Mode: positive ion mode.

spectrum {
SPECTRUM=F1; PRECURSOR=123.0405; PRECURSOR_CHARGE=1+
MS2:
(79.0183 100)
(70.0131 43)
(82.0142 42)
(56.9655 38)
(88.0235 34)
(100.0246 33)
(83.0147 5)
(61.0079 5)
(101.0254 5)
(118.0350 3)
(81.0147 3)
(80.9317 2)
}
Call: Probably not a sample metabolite as such: magnesium adduct ion, MgC4H7N2O+. (p = 0.75). RT = 197 s

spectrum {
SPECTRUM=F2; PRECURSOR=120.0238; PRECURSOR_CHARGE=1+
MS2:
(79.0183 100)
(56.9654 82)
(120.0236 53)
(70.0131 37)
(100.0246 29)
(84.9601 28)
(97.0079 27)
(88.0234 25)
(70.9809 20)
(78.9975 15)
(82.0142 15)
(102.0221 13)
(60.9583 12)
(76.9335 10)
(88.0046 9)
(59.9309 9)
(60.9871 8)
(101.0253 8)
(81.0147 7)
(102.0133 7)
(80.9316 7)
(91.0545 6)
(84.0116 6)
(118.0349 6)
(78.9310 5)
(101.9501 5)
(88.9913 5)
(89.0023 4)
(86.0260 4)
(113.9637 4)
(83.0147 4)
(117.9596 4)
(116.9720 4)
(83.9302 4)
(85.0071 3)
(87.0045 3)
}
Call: No formula scored well. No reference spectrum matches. RT = 197 s

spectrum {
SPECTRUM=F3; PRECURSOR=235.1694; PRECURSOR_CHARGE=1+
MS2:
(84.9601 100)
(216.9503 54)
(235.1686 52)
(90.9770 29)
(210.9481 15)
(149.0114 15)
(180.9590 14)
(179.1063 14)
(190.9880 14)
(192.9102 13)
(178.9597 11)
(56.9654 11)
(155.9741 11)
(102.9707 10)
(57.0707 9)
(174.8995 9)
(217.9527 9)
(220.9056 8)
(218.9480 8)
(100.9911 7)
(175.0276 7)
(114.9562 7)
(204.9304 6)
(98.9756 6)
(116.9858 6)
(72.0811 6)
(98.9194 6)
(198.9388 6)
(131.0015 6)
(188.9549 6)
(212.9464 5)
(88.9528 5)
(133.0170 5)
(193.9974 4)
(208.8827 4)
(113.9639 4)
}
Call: Losses from the precursor: C4H8 to 179.1063. By mass alone: 72.0811 C4H10N+. No formula scored well. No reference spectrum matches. RT = 199 s

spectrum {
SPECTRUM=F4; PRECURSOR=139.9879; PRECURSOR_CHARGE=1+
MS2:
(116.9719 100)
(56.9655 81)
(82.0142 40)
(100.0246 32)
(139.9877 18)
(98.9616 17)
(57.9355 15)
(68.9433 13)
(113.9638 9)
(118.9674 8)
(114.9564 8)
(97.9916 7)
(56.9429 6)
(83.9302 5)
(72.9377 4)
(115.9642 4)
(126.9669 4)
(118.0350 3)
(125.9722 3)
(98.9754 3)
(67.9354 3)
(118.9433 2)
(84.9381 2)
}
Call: Reads as inorganic or metal-containing ion. (p = 0.80). RT = 199 s

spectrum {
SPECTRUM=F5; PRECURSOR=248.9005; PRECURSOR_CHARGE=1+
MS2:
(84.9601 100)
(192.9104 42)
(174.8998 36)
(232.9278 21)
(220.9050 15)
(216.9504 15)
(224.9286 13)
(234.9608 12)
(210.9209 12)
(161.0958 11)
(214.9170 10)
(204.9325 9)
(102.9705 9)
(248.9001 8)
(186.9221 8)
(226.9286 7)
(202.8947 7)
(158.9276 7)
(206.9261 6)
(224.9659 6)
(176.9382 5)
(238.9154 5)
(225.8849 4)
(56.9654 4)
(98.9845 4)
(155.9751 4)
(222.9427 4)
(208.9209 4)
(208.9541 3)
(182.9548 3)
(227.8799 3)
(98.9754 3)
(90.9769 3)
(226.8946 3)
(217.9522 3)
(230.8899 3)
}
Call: Reads as inorganic or metal-containing ion. (p = 0.80). RT = 200 s

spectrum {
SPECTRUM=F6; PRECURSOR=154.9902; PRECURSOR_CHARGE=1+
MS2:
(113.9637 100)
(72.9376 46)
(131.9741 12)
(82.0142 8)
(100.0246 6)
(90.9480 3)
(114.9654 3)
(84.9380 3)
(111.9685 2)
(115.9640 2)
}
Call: Reads as inorganic or metal-containing ion. This scan alone may not settle the call. (p = 0.78). RT = 200 s

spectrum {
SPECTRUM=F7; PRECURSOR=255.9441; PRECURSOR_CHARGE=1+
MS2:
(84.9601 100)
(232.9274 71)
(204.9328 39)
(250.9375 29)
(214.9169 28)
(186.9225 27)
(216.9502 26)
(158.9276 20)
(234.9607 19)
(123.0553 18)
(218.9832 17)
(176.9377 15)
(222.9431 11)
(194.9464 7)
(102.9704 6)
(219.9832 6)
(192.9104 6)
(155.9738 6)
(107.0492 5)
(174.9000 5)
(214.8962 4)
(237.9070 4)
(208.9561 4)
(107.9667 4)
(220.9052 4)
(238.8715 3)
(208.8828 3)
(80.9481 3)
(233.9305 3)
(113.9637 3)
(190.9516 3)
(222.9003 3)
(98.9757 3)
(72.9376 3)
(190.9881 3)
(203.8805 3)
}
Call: Reads as inorganic or metal-containing ion. (p = 0.80). RT = 200 s

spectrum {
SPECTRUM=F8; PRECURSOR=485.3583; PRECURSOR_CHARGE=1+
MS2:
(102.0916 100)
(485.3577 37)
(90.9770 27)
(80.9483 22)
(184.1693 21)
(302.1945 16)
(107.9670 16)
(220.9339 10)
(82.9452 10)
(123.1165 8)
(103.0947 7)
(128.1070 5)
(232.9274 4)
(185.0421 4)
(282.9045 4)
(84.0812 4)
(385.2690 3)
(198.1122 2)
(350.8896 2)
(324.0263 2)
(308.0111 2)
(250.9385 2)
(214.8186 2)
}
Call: By mass alone: 123.1165 C9H15+, 102.0916 C5H12NO+. Formula candidates: C26H49N2O6+ (score 0.12, explains 37%). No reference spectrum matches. RT = 201 s

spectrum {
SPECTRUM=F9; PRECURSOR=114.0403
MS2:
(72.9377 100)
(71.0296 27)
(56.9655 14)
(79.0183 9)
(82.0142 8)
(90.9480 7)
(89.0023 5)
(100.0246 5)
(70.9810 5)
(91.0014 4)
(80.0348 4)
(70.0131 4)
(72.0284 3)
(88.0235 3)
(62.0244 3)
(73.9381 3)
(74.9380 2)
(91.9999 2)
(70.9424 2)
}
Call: Probably not a sample metabolite as such: magnesium adduct ion, MgC3H8NO2+. This scan alone may not settle the call. (p = 0.72). RT = 202 s

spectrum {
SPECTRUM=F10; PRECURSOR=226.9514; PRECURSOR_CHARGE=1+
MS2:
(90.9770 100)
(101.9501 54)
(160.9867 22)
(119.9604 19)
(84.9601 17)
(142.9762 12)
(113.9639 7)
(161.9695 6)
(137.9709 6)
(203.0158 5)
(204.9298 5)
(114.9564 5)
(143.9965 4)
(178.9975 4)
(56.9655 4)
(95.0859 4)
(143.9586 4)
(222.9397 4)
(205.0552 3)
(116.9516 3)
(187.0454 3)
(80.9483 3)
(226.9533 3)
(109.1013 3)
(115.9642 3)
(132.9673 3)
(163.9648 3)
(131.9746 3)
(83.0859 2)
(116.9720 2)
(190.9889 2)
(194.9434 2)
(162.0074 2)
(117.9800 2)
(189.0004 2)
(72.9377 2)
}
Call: Reads as inorganic or metal-containing ion. (p = 0.65). RT = 202 s

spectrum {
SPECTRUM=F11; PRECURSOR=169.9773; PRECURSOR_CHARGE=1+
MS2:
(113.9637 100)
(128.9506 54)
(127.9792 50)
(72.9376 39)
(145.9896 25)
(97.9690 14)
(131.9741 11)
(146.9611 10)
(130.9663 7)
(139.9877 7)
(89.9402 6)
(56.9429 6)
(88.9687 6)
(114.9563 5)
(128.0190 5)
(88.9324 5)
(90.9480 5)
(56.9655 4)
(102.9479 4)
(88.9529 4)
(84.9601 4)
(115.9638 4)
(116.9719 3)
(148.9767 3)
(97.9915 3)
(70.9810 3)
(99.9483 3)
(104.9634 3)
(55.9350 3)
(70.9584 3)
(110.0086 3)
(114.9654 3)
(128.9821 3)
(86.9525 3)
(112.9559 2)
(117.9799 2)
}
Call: Reads as inorganic or metal-containing ion. (p = 0.80). RT = 202 s

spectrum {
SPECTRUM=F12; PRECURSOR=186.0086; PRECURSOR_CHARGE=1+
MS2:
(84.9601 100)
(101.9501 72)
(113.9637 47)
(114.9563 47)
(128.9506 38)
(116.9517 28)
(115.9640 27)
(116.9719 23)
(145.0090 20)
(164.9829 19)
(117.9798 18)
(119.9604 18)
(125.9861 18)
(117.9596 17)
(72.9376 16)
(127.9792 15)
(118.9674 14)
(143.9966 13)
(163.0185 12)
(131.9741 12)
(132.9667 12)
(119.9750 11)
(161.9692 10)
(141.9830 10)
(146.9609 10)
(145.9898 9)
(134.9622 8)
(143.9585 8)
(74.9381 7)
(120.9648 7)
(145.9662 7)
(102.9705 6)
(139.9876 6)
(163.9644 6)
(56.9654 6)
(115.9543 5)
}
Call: Reads as inorganic or metal-containing ion. (p = 0.80). RT = 202 s

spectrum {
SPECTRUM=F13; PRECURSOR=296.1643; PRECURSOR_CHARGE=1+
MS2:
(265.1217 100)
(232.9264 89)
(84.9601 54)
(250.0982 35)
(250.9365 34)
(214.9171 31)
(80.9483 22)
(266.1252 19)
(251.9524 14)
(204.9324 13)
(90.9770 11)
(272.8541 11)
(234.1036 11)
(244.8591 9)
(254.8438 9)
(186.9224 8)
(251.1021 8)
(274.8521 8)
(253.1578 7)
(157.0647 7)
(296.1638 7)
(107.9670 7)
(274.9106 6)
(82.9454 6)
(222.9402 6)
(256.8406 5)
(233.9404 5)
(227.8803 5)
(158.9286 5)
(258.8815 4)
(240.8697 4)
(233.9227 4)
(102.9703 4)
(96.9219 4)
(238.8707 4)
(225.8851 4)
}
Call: The ion is C19H22NO2+. Some main peaks are unassigned, so the spectrum may be mixed. RT = 203 s

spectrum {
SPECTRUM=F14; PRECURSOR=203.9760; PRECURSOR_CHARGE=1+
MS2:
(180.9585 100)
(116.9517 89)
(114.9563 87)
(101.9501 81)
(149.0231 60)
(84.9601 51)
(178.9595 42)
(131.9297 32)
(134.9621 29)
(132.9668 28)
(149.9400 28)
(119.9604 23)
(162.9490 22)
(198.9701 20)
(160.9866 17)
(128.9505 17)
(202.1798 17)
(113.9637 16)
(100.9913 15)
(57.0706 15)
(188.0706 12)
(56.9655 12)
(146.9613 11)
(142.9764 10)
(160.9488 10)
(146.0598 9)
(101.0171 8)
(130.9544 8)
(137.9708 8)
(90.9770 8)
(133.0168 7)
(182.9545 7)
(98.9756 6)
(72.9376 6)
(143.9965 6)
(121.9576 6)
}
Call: Reads as inorganic or metal-containing ion. (p = 0.80). RT = 203 s

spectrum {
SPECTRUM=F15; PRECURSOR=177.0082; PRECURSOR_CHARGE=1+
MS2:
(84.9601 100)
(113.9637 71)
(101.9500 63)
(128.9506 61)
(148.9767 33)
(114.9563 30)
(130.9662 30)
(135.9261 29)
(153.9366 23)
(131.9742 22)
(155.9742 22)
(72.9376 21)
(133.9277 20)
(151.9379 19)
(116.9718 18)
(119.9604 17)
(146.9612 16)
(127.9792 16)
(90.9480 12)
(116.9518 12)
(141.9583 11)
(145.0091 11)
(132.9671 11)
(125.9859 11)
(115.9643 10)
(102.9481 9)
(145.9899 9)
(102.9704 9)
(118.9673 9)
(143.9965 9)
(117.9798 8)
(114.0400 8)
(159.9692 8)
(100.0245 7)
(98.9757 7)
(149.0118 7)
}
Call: Reads as inorganic or metal-containing ion. (p = 0.80). RT = 203 s

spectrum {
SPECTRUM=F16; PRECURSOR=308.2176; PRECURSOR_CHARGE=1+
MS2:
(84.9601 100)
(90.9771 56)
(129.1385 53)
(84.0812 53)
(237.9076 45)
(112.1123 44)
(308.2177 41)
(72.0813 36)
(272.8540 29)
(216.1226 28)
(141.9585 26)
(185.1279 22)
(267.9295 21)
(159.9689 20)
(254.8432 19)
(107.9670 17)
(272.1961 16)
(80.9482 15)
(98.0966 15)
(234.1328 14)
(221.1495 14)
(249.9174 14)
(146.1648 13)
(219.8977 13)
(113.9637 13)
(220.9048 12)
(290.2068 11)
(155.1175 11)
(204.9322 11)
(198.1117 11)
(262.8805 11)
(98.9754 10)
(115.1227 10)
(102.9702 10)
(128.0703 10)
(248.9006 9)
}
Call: Losses from the precursor: H2O to 290.2068, 2 H2O to 272.1961, C6H10O5 to 146.1648. By mass alone: 129.1385 C7H17N2+, 128.0703 C6H10NO2+, 115.1227 C6H15N2+, 112.1123 C7H14N+, 98.0966 C6H12N+, 84.0812 C5H10N+, 72.0813 C4H10N+. No formula scored well. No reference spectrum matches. RT = 204 s

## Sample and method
Source: Nelumbo nucifera
MS platform: Q Exactive
Study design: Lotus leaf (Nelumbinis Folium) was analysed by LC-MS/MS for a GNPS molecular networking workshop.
Sample: material: leaf; method: Q Exactive
Title: Workshop molecular network
Tags: Lotus leaf (Nelumbinis Folium), GNPS
